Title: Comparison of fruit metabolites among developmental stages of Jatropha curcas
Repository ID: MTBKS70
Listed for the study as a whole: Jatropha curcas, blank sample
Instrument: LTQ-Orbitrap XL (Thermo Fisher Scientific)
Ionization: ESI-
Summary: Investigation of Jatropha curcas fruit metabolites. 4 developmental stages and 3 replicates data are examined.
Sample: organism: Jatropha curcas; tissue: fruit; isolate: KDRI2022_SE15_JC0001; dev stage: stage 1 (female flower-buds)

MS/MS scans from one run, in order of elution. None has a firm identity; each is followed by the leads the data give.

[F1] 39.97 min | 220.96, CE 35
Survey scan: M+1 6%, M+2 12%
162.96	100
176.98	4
Ion formula C8H5Cl2O3-; adduct and structure open. The selected precursor is its M+2 isotope peak.

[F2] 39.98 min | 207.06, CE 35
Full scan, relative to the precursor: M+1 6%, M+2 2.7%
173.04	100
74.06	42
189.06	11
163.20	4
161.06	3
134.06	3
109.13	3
Ion formula probably C10H11N2OS-. Possibly formed in the source.

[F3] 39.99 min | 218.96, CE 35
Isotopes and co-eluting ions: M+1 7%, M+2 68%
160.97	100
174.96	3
Ion formula C8H5Cl2O3-; adduct and structure open. A better scan would help confirm this.

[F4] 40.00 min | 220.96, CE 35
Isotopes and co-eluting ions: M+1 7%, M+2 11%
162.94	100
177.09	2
Ion formula probably C8H5Cl2O3-. The selected precursor is its M+2 isotope peak.

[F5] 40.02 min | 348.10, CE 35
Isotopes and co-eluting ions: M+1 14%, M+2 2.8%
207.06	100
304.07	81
[M-H]- of C16H19N3O4S; a weak lead is Ampicillin, CC1(C)SC2C(NC(=O)C(N)c3ccccc3)C(=O)N2C1C(=O)O or something close to it. A better scan would help confirm this.
Chance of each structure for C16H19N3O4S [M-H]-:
  56% Ampicillin, CC1(C)SC2C(NC(=O)C(N)c3ccccc3)C(=O)N2C1C(=O)O
  6% CC1(C)SC2CN(NC(=O)Cc3ccccc3)C(=O)N2C1C(=O)O
  6% Penicillin T, CC1(C)SC2C(NC(=O)Cc3ccc(N)cc3)C(=O)N2C1C(=O)O
  4% cephradine, CC1=C(C(=O)O)N2C(=O)C(NC(=O)C(N)C3=CCC=CC3)C2SC1
  28% other

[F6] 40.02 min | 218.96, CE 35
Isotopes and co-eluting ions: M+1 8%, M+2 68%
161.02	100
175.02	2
Ion formula probably C8H5Cl2O3-. A better scan would help confirm this.

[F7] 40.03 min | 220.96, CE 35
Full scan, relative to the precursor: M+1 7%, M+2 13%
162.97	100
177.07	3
Likely inorganic or metal-containing ion. A better scan would help confirm this.

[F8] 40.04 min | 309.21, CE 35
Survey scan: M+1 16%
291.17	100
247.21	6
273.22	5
Ion formula probably C18H29O4-. A better scan would help confirm this.
